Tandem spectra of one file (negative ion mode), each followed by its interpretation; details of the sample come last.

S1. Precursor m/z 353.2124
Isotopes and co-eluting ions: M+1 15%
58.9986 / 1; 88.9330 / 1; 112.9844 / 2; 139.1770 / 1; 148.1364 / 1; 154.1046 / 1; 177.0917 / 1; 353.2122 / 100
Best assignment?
Ion formula probably C23H29O3-. A better scan would help confirm this. Retention time: 37.4 min. CE 21.5.

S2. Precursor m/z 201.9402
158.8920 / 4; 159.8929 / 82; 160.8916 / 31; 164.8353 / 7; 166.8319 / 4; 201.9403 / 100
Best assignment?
Reads as inorganic or metal-containing ion. Estimated probability 0.80. Retention time: 37.4 min. CE 21.5.

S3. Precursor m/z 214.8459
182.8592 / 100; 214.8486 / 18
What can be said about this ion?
Reads as inorganic or metal-containing ion. A better scan would help confirm this. Estimated probability 0.78. The spectrum may be mixed. Retention time: 37.4 min. CE 21.5.

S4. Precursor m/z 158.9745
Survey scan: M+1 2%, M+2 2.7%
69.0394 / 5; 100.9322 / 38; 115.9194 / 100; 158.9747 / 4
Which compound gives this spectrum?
Reads as inorganic or metal-containing ion. Estimated probability 0.80. Retention time: 37.4 min. CE 21.5.

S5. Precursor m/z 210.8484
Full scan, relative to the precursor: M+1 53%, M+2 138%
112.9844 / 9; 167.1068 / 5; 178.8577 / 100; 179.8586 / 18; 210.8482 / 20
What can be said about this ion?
Reads as inorganic or metal-containing ion. Estimated probability 0.80. Retention time: 37.4 min. CE 21.5.

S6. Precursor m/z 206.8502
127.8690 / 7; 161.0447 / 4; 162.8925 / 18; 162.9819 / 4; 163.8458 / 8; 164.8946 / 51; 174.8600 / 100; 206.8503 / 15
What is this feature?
Reads as inorganic or metal-containing ion. Estimated probability 0.80. The spectrum may be mixed. Retention time: 37.4 min. CE 21.5.

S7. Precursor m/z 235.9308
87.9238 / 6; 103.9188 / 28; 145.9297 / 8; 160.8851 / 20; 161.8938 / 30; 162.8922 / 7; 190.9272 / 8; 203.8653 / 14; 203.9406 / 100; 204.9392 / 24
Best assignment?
Reads as inorganic or metal-containing ion. Estimated probability 0.80. The spectrum may be mixed. Retention time: 37.4 min. CE 21.5.

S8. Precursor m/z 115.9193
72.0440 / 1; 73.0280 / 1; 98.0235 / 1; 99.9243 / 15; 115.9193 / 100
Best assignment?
Reads as inorganic or metal-containing ion. Estimated probability 0.80. Retention time: 37.5 min. CE 21.5.

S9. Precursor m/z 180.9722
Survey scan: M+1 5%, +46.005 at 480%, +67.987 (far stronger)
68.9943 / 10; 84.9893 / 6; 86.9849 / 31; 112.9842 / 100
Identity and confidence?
Reads as inorganic or metal-containing ion. Estimated probability 0.80. Retention time: 37.5 min. CE 21.5.

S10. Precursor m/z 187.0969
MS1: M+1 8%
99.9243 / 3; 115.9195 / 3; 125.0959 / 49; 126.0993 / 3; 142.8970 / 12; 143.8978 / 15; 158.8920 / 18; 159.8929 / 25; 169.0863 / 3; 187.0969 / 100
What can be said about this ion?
Reads as inorganic or metal-containing ion. A better scan would help confirm this. Estimated probability 0.78. Retention time: 37.5 min. CE 21.5.

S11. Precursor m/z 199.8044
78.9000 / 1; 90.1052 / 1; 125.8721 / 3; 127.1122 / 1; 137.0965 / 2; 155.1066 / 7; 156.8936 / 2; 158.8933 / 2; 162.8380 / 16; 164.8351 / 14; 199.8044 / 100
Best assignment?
Reads as inorganic or metal-containing ion. Estimated probability 0.80. Retention time: 37.5 min. CE 21.5.

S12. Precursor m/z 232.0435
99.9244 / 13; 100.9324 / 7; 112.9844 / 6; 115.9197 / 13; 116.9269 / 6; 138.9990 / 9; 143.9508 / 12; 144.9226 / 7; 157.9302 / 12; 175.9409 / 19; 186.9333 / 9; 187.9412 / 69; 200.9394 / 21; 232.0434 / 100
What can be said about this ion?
Reads as inorganic or metal-containing ion. Estimated probability 0.80. The spectrum may be mixed. Retention time: 37.5 min. CE 21.5.

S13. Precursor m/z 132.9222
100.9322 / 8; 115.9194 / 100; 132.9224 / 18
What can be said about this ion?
Reads as inorganic or metal-containing ion. A better scan would help confirm this. Estimated probability 0.78. Retention time: 37.5 min. CE 21.5.

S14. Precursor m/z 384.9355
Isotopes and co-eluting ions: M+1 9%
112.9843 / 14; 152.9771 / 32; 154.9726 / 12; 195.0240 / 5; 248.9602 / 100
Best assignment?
Reads as inorganic or metal-containing ion. Estimated probability 0.80. Retention time: 37.5 min. CE 21.5.

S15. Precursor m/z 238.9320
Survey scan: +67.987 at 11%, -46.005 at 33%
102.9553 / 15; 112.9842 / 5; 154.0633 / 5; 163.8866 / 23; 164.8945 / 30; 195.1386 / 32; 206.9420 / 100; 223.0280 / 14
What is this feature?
Reads as inorganic or metal-containing ion. Estimated probability 0.80. Retention time: 37.5 min. CE 21.5.

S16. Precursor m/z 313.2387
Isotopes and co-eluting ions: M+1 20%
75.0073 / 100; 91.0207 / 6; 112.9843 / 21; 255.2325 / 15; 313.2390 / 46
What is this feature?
C18H33O4-; most likely C18H34O4 as [M-H]-. No structure assigned. Retention time: 37.5 min. CE 21.5.

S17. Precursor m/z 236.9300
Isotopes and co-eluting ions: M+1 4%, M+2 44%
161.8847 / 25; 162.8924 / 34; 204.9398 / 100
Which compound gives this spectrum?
Reads as inorganic or metal-containing ion. Estimated probability 0.80. Retention time: 37.5 min. CE 21.5.

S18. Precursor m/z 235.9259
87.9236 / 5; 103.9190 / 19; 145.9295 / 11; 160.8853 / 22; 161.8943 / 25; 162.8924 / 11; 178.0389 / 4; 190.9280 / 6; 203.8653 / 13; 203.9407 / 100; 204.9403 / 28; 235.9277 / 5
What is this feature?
Reads as inorganic or metal-containing ion. Estimated probability 0.80. Retention time: 37.5 min. CE 21.5.

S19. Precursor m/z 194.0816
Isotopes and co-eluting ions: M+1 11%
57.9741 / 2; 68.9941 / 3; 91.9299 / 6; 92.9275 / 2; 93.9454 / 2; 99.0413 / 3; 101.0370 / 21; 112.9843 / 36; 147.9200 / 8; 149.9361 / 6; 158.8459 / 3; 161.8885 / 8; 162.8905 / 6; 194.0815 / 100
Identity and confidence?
Reads as inorganic or metal-containing ion. A better scan would help confirm this. Estimated probability 0.78. Retention time: 37.5 min. CE 21.5.

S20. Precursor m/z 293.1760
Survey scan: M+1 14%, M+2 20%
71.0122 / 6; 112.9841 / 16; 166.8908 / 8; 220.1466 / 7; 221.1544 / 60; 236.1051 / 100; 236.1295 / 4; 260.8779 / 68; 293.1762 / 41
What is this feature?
Ion formula probably C17H25O4-. This spectrum alone may not be enough to confirm it. Estimated probability 0.84. Retention time: 37.5 min. CE 21.5.

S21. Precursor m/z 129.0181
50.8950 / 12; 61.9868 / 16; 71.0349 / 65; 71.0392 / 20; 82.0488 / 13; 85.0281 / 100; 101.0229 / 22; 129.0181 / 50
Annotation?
Reads as inorganic or metal-containing ion. A better scan would help confirm this. Estimated probability 0.78. The spectrum may be mixed. Retention time: 37.5 min. CE 21.5.

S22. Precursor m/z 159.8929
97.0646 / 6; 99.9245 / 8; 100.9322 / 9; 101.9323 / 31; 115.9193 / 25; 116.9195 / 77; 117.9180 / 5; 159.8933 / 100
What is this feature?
Reads as inorganic or metal-containing ion. Estimated probability 0.80. The spectrum may be mixed. Retention time: 37.5 min. CE 21.5.

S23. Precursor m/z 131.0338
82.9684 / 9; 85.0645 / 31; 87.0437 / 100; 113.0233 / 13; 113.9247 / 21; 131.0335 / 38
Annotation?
Precursor loses CO2 to 87.0437. The spectrum may be mixed. Retention time: 37.5 min. CE 21.5.

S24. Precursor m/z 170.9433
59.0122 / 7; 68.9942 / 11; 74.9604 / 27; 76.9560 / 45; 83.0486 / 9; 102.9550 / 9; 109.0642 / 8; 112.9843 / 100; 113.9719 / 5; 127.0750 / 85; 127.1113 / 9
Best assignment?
Reads as inorganic or metal-containing ion. Estimated probability 0.80. The spectrum may be mixed. Retention time: 37.5 min. CE 21.5.

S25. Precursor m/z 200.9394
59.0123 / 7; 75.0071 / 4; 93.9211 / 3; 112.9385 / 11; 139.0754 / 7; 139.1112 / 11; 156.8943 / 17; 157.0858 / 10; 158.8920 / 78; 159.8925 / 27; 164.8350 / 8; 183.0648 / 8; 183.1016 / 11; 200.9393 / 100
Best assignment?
Reads as inorganic or metal-containing ion. Estimated probability 0.80. The spectrum may be mixed. Retention time: 37.5 min. CE 21.5.

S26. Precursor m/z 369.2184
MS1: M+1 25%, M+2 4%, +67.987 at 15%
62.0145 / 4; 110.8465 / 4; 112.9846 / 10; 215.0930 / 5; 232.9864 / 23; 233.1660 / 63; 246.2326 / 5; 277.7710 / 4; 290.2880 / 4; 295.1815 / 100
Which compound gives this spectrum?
Ranked ion formulas (unconfirmed): C22H29N2O3- (score 0.69, explains 44%). If right, neutral C22H30N2O3, [M-H]-. If C22H29N2O3-: fragment formulas: 295.1815 C19H23N2O-, 233.1660 C14H21N2O-. Retention time: 37.5 min. CE 21.5.

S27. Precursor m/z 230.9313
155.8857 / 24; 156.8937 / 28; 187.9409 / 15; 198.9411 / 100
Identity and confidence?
Reads as inorganic or metal-containing ion. Estimated probability 0.80. Retention time: 37.5 min. CE 21.5.

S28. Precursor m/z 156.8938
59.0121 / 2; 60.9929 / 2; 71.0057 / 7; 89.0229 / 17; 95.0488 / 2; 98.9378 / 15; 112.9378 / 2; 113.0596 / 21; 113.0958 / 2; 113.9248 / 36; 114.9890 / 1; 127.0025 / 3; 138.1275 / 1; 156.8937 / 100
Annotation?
Reads as inorganic or metal-containing ion. Estimated probability 0.80. The spectrum may be mixed. Retention time: 37.5 min. CE 21.5.

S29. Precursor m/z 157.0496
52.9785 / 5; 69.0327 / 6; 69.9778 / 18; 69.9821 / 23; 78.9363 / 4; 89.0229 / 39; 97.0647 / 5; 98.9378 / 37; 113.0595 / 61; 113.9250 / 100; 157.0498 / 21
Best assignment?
Reads as inorganic or metal-containing ion. A better scan would help confirm this. Estimated probability 0.78. The spectrum may be mixed. Retention time: 37.6 min. CE 21.5.

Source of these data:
Source: Solanum lycopersicum
Mass spectrometer: Thermo Q Exactive Plus Orbitrap
Study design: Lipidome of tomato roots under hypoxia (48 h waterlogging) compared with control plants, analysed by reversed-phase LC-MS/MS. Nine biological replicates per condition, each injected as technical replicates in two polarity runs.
Sample: extract: isopropanol/chloroform/methanol lipid extraction; method: C30 reversed phase, negative mode; strain: Moneymaker; material: roots; treatment: control (no waterlogging)
Project: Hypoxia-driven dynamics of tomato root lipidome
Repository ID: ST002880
